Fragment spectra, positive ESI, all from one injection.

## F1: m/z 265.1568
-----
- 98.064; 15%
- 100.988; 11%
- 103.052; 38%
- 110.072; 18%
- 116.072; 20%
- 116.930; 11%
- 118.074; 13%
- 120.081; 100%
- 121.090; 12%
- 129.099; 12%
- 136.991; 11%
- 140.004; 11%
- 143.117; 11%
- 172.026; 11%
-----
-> Best ion formula, uncertain: C14H21N2O3+. Much of the strong signal is not assigned to this ion. Elutes at 2.8 min.

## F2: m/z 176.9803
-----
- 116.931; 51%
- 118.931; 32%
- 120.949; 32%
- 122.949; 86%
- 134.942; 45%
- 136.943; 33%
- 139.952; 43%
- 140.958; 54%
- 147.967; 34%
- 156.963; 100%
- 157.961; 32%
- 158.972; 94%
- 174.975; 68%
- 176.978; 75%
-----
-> Reads as inorganic or metal-containing ion. Confidence 0.80. Elutes at 2.5 min.

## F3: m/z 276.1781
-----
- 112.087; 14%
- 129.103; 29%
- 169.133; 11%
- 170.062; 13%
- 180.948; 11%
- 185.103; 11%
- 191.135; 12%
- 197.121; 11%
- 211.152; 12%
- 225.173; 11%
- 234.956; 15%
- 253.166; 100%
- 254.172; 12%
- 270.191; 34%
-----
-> No annotation. Elutes at 3.0 min.

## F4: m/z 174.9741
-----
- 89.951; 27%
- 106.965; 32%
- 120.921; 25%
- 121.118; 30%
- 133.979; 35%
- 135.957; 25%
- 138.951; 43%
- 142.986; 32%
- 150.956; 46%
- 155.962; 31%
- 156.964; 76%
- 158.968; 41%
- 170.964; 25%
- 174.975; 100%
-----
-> Reads as inorganic or metal-containing ion. Confidence 0.65. Elutes at 2.6 min.

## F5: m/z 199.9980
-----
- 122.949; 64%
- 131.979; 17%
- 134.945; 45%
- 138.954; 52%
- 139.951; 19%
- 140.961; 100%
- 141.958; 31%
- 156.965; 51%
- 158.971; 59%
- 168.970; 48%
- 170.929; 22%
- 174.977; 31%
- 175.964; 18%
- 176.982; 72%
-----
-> Reads as inorganic or metal-containing ion. Confidence 0.80. Elutes at 3.6 min.

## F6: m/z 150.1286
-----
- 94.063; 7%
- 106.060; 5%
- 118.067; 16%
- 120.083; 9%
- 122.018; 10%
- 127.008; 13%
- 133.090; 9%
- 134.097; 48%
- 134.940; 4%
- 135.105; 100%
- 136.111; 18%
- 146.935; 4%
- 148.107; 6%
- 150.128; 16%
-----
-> Formula candidates: C10H16N+, score 0.53. Top candidate: [M+H]+ of C10H15N. Elutes at 3.6 min.

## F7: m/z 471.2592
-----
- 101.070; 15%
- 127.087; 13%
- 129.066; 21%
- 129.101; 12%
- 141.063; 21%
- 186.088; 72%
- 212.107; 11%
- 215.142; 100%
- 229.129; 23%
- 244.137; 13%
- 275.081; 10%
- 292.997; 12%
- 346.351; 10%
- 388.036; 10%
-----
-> No confident match or formula. Elutes at 2.6 min.

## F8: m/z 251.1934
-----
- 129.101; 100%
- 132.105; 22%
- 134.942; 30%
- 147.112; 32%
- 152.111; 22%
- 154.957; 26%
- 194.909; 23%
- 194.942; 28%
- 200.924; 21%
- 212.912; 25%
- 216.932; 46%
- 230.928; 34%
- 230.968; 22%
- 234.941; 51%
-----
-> Unknown. Elutes at 2.6 min.

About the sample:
Organism: Homo sapiens
Instrument: maXis
Study design: Mucus samples from cystic fibrosis patients (paired lung and sinus), non-CF sinusitis patients and healthy controls were profiled by LC-MS/MS. The design allows comparing sample site (lung vs sinus) within patients.
Preparation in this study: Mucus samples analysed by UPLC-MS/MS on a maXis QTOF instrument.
Run details: material: lung mucus (sputum)
Title: CF sinusitis samples
